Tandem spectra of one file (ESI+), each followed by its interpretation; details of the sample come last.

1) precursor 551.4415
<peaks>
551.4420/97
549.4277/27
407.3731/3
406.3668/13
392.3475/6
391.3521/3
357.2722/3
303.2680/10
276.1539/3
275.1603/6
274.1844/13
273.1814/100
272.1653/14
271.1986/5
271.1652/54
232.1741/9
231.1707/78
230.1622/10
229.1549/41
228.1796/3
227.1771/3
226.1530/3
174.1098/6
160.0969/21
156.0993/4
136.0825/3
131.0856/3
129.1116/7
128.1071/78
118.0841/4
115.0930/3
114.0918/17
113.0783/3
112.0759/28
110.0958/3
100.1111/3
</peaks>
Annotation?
Tentative formulas, best first: C32H59N2O5+ (score 0.70, explains 82%). Assuming C32H59N2O5+: main product ions: 406.3668 C26H48NO2+, 303.2680 C21H35O+, 275.1603 C12H23N2O5+, 273.1814 C13H25N2O4+, 272.1653 C17H22NO2+, 271.1652 C13H23N2O4+, 231.1707 C11H23N2O3+, 229.1549 C11H21N2O3+, 160.0969 C7H14NO3+, 128.1071 C7H14NO+, 114.0918 C6H12NO+, 112.0759 C6H10NO+. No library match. It comes off at 470 s.

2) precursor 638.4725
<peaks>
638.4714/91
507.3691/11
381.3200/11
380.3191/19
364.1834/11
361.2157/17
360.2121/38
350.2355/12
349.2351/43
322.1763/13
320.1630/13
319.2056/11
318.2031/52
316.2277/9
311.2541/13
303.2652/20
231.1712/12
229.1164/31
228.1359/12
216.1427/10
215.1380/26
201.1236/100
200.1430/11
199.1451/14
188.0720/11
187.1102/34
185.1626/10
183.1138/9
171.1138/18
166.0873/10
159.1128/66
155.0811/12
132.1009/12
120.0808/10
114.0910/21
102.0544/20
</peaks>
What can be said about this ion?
Small ions: 159.1128 C7H15N2O2+, 120.0808 C8H10N+, 102.0544 C4H8NO2+. No confident formula. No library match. It comes off at 458 s.

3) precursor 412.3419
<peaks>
412.3438/20 = C24H46NO4+ precursor
368.3451/4
319.2571/3
318.2510/3
317.2453/12
311.2674/2
299.2336/3
279.2709/2
161.1007/6
160.0971/100 = C7H14NO3+
157.0980/2
133.1042/2
132.1015/10 = C6H14NO2+
132.0660/12 = C5H10NO3+
124.1184/3
124.0369/2
119.0853/2
117.0704/3
115.0921/4
114.0919/23 = C6H12NO+
105.0696/2
</peaks>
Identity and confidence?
Best ion formula, uncertain: C24H46NO4+. (p = 0.65). It comes off at 456 s.

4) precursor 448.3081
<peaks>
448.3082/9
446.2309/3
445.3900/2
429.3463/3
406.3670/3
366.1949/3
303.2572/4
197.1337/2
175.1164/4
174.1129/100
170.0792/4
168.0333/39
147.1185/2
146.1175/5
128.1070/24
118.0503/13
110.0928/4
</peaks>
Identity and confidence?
Small ions: 174.1129 C8H16NO3+, 128.1070 C7H14NO+, 118.0503 C4H8NO3+. No confident formula. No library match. It comes off at 457 s.

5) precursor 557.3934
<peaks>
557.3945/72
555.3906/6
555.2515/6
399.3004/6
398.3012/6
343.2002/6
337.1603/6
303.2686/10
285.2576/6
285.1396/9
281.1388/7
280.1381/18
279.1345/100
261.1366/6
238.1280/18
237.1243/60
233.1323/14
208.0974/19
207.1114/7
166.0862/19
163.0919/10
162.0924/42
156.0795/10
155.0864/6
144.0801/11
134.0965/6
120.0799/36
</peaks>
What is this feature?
Small ions: 144.0801 C10H10N+, 134.0965 C9H12N+, 120.0799 C8H10N+. No confident formula. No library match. It comes off at 457 s.

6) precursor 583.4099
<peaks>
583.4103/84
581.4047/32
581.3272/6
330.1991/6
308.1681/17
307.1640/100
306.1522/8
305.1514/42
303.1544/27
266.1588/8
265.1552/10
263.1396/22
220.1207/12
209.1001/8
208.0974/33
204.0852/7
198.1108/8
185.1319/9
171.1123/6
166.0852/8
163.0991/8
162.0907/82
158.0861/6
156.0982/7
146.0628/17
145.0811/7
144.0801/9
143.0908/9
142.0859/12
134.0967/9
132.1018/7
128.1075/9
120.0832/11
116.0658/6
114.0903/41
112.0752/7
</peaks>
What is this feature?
Small ions: 144.0801 C10H10N+, 134.0967 C9H12N+, 132.1018 C6H14NO2+, 128.1075 C7H14NO+. No confident formula. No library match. It comes off at 462 s.

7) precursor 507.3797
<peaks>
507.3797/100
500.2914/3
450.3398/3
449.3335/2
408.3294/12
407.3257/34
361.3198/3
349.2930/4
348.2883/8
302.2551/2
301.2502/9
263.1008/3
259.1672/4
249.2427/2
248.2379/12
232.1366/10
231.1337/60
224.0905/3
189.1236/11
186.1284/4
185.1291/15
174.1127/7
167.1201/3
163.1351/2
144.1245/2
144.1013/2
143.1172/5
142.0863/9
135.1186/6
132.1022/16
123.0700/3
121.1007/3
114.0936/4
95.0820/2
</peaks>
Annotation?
Tentative formulas, best first: C29H51N2O5+ (score 0.65, explains 72%). Assuming C29H51N2O5+: main product ions: 407.3257 C24H43N2O3+, 361.3198 C23H41N2O+, 349.2930 C19H41O5+, 348.2883 C22H38NO2+, 248.2379 C17H30N+, 231.1337 C10H19N2O4+, 224.0905 C11H14NO4+, 189.1236 C8H17N2O3+, 186.1284 C13H16N+, 185.1291 C9H17N2O2+, 174.1127 C8H16NO3+, 143.1172 C7H15N2O+, 142.0863 C7H12NO2+, 132.1022 C6H14NO2+, 121.1007 C9H13+. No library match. It comes off at 463 s.

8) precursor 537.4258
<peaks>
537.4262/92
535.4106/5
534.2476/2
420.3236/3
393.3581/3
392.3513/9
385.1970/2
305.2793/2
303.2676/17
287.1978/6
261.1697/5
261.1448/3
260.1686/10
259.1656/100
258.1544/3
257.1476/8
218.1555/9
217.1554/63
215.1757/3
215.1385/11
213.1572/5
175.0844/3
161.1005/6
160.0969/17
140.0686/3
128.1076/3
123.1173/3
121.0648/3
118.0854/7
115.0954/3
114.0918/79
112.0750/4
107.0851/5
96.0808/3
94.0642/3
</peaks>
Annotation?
Tentative formulas, best first: C31H57N2O5+ (score 0.60, explains 82%). Assuming C31H57N2O5+: fragment formulas: 392.3513 C25H46NO2+, 303.2676 C21H35O+, 287.1978 C14H27N2O4+, 259.1656 C12H23N2O4+, 217.1554 C10H21N2O3+, 215.1385 C10H19N2O3+, 160.0969 C7H14NO3+, 118.0854 C5H12NO2+, 114.0918 C6H12NO+, 112.0750 C6H10NO+, 107.0851 C8H11+. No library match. It comes off at 458 s.

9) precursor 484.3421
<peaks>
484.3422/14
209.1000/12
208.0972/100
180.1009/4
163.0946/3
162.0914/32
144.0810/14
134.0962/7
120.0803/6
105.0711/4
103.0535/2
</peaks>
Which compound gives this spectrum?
Small ions: 144.0810 C10H10N+, 134.0962 C9H12N+, 120.0803 C8H10N+. No confident formula. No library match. It comes off at 465 s.

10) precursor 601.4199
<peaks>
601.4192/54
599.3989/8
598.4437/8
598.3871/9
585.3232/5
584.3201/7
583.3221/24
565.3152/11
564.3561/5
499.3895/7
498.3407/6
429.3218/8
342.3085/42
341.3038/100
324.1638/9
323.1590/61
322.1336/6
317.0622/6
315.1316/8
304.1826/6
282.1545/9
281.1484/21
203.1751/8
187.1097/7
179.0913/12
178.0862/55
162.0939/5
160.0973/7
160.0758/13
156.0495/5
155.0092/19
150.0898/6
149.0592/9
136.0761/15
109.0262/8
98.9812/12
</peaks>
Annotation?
Small ions: 160.0973 C7H14NO3+, 136.0761 C8H10NO+. No confident formula. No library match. It comes off at 453 s.

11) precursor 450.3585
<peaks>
450.3566/12 = C27H48NO4+ precursor
175.1151/6
174.1132/100 = C8H16NO3+
146.1179/6 = C7H16NO2+
129.1105/2
128.1076/37 = C7H14NO+
118.0499/5 = C4H8NO3+
</peaks>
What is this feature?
Best ion formula, uncertain: C27H48NO4+. (p = 0.60). It comes off at 452 s.

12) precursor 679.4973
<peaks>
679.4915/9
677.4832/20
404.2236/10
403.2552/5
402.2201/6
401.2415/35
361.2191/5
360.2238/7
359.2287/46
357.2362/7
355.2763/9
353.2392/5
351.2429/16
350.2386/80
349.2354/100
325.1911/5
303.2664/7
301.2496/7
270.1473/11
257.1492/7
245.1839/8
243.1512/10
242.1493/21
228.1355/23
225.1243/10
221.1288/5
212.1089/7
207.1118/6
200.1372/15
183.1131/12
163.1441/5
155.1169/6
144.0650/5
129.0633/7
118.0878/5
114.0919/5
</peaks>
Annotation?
Small ions: 163.1441 C7H19N2O2+, 144.0650 C6H10NO3+, 114.0919 C6H12NO+. No confident formula. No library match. It comes off at 460 s.

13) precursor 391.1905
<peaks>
391.1898/100 = C25H27O4+ precursor
389.3537/13
374.1870/4
373.1783/10 = C25H25O3+
333.1619/10
331.1676/15 = C23H23O2+
315.1582/29 = C19H23O4+
314.1610/16
313.1579/62 = C23H21O+
311.1505/8
297.1513/5
296.1487/8
295.1487/11 = C23H19+
293.1246/8
284.1497/8
283.1543/7
274.1365/6
273.1295/7
271.1470/15 = C21H19+
259.1327/10 = C16H19O3+
258.1350/7
257.1298/14
229.1024/10
226.0415/5
223.0631/6
215.0871/13
201.0663/8
193.0472/4
187.0555/7
177.0330/7
173.0387/13
163.0174/6
161.0201/4
160.9999/10
159.0243/7
95.0879/5
</peaks>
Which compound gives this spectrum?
Best ion formula, uncertain: C25H27O4+. (p = 0.78). It comes off at 466 s.

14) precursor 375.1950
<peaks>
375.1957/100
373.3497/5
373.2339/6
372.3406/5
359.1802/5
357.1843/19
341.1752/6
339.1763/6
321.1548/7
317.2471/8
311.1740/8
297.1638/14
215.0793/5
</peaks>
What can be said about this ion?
Neutral losses: H2O to 357.1843. Tentative formulas, best first: C17H31N2O5S+ (score 0.09, explains 40%). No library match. It comes off at 450 s.

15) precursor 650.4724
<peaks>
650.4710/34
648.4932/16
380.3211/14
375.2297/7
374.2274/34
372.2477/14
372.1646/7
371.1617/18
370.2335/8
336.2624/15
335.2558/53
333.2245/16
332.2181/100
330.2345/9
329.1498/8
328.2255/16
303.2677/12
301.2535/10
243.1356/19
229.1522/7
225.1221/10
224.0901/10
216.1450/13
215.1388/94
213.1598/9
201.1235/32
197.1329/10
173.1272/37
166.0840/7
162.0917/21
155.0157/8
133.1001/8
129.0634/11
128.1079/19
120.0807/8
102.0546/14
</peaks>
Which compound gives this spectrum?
Small ions: 120.0807 C8H10N+, 102.0546 C4H8NO2+. No confident formula. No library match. It comes off at 462 s.

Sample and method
Sample origin: Homo sapiens
MS platform: maXis
Study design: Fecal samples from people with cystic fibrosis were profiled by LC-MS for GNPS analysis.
Material: feces
Clinical group: cystic fibrosis
Data set: CF Fecal study
Accession: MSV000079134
